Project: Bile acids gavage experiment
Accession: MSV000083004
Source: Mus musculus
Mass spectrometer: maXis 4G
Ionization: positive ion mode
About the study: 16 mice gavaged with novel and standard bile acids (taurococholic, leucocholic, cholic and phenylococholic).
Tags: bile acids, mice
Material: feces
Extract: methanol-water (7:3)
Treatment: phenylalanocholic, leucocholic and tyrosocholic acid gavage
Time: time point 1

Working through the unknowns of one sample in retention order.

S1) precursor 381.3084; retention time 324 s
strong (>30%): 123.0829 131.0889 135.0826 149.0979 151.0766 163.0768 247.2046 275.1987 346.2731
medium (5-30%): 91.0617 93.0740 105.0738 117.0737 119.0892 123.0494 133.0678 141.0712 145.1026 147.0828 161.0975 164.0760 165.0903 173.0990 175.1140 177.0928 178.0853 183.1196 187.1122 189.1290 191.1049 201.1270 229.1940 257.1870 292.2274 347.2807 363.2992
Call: Ion formula probably C22H41N2O3+.
Assigned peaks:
- 141.0712 C11H9+
- 145.1026 C11H13+
- 151.0766 C9H11O2+
- 161.0975 C11H13O+
- 163.0768 C10H11O2+
- 165.0903 C10H13O2+
- 178.0853 C10H12NO2+
- 187.1122 C13H15O+
- 189.1290 C13H17O+
- 201.1270 C14H17O+
- 247.2046 C17H27O+
- 257.1870 C13H25N2O3+
- 292.2274 C18H30NO2+
- 346.2731 C22H36NO2+
- 347.2807 C22H37NO2+•
- 363.2992 C22H39N2O2+

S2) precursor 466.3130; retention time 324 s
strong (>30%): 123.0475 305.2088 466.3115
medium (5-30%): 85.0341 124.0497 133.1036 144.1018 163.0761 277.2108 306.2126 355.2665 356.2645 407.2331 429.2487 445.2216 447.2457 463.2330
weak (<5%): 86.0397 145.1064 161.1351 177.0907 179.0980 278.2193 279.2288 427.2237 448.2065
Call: Ion formula probably C26H44NO6+. A better scan would help confirm this. Much of the strong signal is not assigned to this ion.

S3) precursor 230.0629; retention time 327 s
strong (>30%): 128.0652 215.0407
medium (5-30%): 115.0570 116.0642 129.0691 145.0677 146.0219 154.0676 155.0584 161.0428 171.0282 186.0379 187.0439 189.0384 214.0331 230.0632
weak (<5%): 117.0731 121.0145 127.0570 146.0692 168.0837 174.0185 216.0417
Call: Composition C13H12NOS+; not identified further.

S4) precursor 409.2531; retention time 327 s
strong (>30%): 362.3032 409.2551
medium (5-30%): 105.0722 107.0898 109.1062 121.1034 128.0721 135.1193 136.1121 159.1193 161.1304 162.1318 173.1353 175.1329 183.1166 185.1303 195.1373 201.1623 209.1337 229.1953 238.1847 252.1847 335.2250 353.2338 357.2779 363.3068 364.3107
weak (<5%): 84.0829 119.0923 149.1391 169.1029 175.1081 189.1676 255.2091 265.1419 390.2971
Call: Low-mass fragments fit 136.1121 C9H14N+, 128.0721 C6H10NO2+. Formula: undetermined. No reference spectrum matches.

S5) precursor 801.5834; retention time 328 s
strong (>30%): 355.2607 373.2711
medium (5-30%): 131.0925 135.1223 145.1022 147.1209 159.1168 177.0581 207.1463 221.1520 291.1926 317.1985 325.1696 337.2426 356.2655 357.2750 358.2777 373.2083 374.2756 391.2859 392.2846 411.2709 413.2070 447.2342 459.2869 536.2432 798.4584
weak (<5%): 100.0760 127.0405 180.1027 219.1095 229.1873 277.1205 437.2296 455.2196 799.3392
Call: Low-mass fragments fit 159.1168 C12H15+, 145.1022 C11H13+. Formula: undetermined. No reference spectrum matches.

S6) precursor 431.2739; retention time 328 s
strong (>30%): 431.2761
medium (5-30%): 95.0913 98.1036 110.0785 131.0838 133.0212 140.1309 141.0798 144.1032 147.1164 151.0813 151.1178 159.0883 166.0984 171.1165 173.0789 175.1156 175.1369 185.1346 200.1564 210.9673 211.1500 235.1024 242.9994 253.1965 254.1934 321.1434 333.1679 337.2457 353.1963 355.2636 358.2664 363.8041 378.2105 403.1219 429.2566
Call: Ion formula probably C24H40NaO5+. A better scan would help confirm this.

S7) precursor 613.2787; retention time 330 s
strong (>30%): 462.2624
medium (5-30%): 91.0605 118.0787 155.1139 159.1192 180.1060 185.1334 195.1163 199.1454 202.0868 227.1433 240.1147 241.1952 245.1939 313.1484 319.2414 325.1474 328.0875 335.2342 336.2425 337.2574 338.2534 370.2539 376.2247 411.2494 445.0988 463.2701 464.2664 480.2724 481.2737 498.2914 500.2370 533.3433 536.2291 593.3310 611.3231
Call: Ion formula probably C26H49N2O10S2+.
Chance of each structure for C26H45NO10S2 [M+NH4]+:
- 3-Sulfocholyltaurine, CC(CCC(=O)NCCS(=O)(=O)O)C1CCC2C3C(O)CC4CC(OS(=O)(=O)O)CCC4(C)C3CC(O)C12C: 39%
- CC(CCC(=O)NCCS(=O)(=O)O)C1CCC2C3C(OS(=O)(=O)O)CC4CC(O)CCC4(C)C3CC(O)C12C: 5%
- none of these: 56%
Assigned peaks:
- 159.1192 C9H19S+
- 180.1060 C7H18NO2S+
- 185.1334 C14H17+
- 199.1454 C10H19N2O2+
- 202.0868 C12H12NO2+
- 227.1433 C16H19O+
- 241.1952 C18H25+
- 245.1939 C14H29OS+
- 335.2342 C19H31N2O3+
- 445.0988 C14H25N2O10S2+
- 498.2914 C23H48NO6S2+
- 500.2370 C21H42NO8S2+
- 533.3433 C26H49N2O9+

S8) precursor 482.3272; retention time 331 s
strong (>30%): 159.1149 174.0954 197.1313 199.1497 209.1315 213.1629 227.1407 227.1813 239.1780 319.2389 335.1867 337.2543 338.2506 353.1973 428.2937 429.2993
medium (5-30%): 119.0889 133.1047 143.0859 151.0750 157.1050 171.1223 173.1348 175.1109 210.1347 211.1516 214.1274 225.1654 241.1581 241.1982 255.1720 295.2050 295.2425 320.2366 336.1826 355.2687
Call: Ion C27H48NO4S+, likely [M+H]+ of C27H47NO4S; structure open. Likely class: Steroids and steroid derivatives. A better scan would help confirm this.
Chance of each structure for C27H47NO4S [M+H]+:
- CSCCNC(=O)CCC(C)C1CCC2C3C(O)CC4CC(O)CCC4(C)C3CC(O)C12C: 47%
- CSCCNC(=O)CCC(C)C1CCC2C3C(O)C(O)C4CC(O)CCC4(C)C3CCC12C: 8%
- none of these: 45%
Assigned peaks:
- 119.0889 C6H15S+
- 133.1047 C7H17S+
- 143.0859 C11H11+
- 151.0750 C9H11O2+
- 157.1050 C9H17S+
- 173.1348 C10H21S+
- 174.0954 C8H16NOS+
- 175.1109 C12H15O+
- 197.1313 C15H17+
- 199.1497 C15H19+
- 209.1315 C16H17+
- 211.1516 C13H23S+
- 213.1629 C16H21+
- 214.1274 C11H20NOS+
- 225.1654 C17H21+
- 227.1813 C17H23+
- 239.1780 C18H23+
- 241.1581 C17H21O+
- 241.1982 C15H29S+
- 338.2506 C20H36NOS+
- 355.2687 C21H39O2S+

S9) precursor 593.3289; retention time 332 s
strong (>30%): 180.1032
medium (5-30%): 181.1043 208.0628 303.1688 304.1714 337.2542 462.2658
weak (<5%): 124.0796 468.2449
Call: Tentatively Urobilinogen, CCC1=C(C)C(Cc2[nH]c(Cc3[nH]c(CC4NC(=O)C(C)=C4CC)c(C)c3CCC(=O)O)c(CCC(=O)O)c2C)NC1=O (C33H44N4O6, [M+H]+). Likely class: Tetrapyrroles and derivatives.
Chance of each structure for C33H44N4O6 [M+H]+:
- Urobilinogen, CCC1=C(C)C(Cc2[nH]c(Cc3[nH]c(CC4NC(=O)C(C)=C4CC)c(C)c3CCC(=O)O)c(CCC(=O)O)c2C)NC1=O: 60%
- CCC1=C(C)C(Cc2[nH]c(Cc3[nH]c(CC4NC(=O)C(CC)=C4C)c(C)c3CCC(=O)O)c(CCC(=O)O)c2C)NC1=O: 6%
- none of these: 34%
Assigned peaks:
- 180.1032 C10H14NO2+
- 337.2542 C24H33O+
- 462.2658 C29H36NO4+

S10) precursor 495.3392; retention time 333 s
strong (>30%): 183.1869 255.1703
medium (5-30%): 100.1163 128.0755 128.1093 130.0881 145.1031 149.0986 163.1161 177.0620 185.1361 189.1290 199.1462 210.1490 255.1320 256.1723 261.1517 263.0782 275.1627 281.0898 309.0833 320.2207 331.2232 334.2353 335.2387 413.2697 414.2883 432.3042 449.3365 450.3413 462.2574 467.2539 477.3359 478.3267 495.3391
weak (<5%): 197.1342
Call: Ion formula probably C27H47N2O6+.
Assigned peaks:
- 183.1869 C11H23N2+
- 189.1290 C13H17O+
- 197.1342 C15H17+
- 210.1490 C12H20NO2+
- 255.1703 C13H23N2O3+
- 320.2207 C19H30NO3+
- 331.2232 C16H31N2O5+
- 335.2387 C24H31O+
- 413.2697 C26H37O4+
- 449.3365 C26H45N2O4+
- 477.3359 C27H45N2O5+
- 495.3391 C27H47N2O6+ (precursor)

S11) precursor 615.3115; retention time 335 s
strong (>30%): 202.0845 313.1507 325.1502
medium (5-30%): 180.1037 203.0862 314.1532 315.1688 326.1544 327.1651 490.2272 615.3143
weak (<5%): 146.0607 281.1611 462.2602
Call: [M+Na]+ of C33H44N4O6, probably Urobilinogen, CCC1=C(C)C(Cc2[nH]c(Cc3[nH]c(CC4NC(=O)C(C)=C4CC)c(C)c3CCC(=O)O)c(CCC(=O)O)c2C)NC1=O.
Chance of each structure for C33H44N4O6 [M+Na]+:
- Urobilinogen, CCC1=C(C)C(Cc2[nH]c(Cc3[nH]c(CC4NC(=O)C(C)=C4CC)c(C)c3CCC(=O)O)c(CCC(=O)O)c2C)NC1=O: 71%
- CCC1=C(C)C(Cc2[nH]c(Cc3[nH]c(CC4NC(=O)C(CC)=C4C)c(C)c3CCC(=O)O)c(CCC(=O)O)c2C)NC1=O: 8%
- none of these: 21%
Assigned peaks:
- 146.0607 C9H8NO+
- 202.0845 C10H13NNaO2+
- 615.3143 C33H44N4NaO6+ (precursor)

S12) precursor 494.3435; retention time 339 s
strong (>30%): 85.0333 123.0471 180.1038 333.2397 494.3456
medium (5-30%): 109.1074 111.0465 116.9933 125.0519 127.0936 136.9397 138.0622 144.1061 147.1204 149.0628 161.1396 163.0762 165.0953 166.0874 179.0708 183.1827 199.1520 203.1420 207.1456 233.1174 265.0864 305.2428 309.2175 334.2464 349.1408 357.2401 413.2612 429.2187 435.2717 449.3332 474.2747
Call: Neutral losses: C3H9N to 435.2717. Low-mass fragments fit 161.1396 C6H17N4O+. Formula: undetermined. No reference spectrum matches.

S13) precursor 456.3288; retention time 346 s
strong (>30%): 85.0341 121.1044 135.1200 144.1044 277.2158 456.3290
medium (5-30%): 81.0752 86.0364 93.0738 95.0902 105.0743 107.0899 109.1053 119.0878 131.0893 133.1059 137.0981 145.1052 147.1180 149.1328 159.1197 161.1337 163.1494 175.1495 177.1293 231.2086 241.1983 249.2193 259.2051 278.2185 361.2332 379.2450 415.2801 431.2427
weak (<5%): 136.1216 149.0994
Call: Ion formula probably C25H46NO6+. Much of the strong signal is not assigned to this ion.

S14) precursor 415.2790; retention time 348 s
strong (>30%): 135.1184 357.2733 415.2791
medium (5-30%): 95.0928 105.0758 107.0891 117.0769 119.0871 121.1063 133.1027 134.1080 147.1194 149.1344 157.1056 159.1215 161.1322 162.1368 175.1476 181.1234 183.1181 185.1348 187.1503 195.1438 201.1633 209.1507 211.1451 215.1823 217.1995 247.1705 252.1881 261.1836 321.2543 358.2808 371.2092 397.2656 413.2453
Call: Composition C24H40NaO4+; not identified further. A better scan would help confirm this.

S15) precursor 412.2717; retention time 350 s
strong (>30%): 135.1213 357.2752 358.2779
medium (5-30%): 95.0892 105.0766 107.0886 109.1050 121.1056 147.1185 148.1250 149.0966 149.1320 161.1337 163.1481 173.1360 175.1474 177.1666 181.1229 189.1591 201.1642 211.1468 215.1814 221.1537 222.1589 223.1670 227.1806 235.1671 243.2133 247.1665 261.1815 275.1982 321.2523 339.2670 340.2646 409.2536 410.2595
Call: Low-mass fragments fit 163.1481 C12H19+, 161.1337 C12H17+. Formula: undetermined. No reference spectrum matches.

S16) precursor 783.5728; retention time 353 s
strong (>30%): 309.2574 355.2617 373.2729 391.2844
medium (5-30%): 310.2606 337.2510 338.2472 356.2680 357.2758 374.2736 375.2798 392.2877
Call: Ion formula probably C48H79O8+. This spectrum alone may not be enough to confirm it.
Chance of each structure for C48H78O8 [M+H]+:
- CC(CCC(=O)O)C1CCC2C3C(O)CC4CC(OC(=O)CCC(C)C5CCC6C7C(O)CC8CC(O)CCC8(C)C7CC(O)C56C)CCC4(C)C3CCC12C: 20%
- CC(CCC(=O)OC1CCC2(C)C(C1)CC(O)C1C2CC(O)C2(C)C(C(C)CCC(=O)O)CCC12)C1CCC2C3CCC4CC(O)CCC4(C)C3CC(O)C12C: 5%
- CC(CCC(=O)OC1CCC2(C)C(C1)CC(O)C1C2CC(O)C2(C)C(C(C)CCC(=O)O)CCC12)C1CCC2C3C(O)CC4CC(O)CCC4(C)C3CCC12C: 4%
- none of these: 71%
Assigned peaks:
- 309.2574 C23H33+
- 337.2510 C24H33O+
- 355.2617 C24H35O2+
- 373.2729 C24H37O3+
- 391.2844 C24H39O4+
